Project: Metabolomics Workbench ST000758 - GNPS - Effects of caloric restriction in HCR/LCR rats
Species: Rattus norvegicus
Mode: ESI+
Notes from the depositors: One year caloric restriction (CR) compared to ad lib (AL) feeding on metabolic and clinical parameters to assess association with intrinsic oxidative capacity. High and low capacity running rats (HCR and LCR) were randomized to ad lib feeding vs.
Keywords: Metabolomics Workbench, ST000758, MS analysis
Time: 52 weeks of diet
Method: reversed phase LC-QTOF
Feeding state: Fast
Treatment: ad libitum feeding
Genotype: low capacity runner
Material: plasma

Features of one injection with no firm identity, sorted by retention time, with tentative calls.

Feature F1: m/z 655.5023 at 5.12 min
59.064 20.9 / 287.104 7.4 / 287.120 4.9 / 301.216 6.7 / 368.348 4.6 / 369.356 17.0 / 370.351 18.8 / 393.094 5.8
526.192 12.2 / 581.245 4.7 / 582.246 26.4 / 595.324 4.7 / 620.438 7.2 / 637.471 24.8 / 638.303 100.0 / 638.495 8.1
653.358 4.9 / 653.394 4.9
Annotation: The ion is C40H67N2O5+. Another ion of the same compound would help confirm this.

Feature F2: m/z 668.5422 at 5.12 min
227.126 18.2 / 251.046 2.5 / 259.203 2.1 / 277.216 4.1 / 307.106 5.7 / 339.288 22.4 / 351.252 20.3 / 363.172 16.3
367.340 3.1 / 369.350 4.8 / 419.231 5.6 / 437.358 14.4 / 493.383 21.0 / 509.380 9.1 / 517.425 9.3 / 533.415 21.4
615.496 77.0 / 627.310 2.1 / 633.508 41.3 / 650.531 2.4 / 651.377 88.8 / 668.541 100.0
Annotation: Neutral losses: H2O + NH3 to 633.508. Tentative composition C39H74NO7+.

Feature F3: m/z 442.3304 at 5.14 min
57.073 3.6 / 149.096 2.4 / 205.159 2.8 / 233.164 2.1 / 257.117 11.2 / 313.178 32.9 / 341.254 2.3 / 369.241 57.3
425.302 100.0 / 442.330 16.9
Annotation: The ion is C28H44NO3+.

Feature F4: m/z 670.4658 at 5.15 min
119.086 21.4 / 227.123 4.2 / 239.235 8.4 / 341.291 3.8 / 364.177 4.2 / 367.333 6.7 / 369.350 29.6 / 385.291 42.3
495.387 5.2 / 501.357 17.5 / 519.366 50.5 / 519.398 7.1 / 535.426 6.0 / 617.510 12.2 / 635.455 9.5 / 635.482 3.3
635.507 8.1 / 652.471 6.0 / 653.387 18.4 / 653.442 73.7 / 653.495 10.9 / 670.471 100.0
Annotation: Neutral losses: NH3 to 653.442. Fragment formulas: 653.442 C40H61O7+, 519.366 C31H51O6+. Tentative composition C40H64NO7+.

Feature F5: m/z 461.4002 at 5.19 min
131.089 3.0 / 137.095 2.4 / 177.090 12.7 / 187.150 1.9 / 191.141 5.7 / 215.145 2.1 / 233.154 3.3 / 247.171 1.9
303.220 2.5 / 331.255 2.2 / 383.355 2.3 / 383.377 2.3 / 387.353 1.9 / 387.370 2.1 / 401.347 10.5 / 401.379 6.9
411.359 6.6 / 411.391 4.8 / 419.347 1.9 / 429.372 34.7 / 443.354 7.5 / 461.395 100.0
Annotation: Neutral losses: C2H4O2 to 401.379. Tentative composition C30H53O3+. A better scan would help confirm this.
Ranked candidates for C30H52O3 [M+H]+: Schleicherastatin 1, CCC(CC(O)C(C)C1CCC2C3C(OC)C=C4CC(O)CCC4(C)C3CCC12C)C(C)C 0.16; COC1Cc2c(C)c(O)c(C)c(C)c2OC1(C)CCCC(C)CCCC(C)CCCC(C)C 0.05; COCc1c(C)c(C)c(O)c2c1OC(C)(CCCC(C)CCCC(C)CCCC(C)C)CC2 0.05; COC1(OC)CCC2(C)C(C1)C(=O)CC1C2CCC2(C)C(C(C)CCC(C)C(C)C)CCC12 0.04; none of these 0.70

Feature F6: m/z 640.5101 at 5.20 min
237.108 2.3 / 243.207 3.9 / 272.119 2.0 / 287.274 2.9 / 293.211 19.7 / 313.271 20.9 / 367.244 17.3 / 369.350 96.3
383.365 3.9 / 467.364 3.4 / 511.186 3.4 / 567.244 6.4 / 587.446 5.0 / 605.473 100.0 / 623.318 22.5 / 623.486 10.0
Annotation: Neutral losses: H2O + NH3 to 605.473. Tentative composition C37H70NO7+.

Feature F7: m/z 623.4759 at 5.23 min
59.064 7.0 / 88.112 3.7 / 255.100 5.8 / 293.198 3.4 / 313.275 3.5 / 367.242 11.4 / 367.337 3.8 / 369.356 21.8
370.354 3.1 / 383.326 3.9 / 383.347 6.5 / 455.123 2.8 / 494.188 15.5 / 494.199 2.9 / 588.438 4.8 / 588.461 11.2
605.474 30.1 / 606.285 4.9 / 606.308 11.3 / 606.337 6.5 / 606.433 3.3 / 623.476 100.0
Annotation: Neutral losses: H2O + NH3 to 588.438. By mass alone: 88.112 C5H14N+. Formula: undetermined. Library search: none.

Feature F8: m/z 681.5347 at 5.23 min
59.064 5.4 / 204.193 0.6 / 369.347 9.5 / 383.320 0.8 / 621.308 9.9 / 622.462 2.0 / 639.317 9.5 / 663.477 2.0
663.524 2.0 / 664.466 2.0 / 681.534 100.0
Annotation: Neutral losses: H2O to 663.524, C3H9N to 622.462. Formula: undetermined. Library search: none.
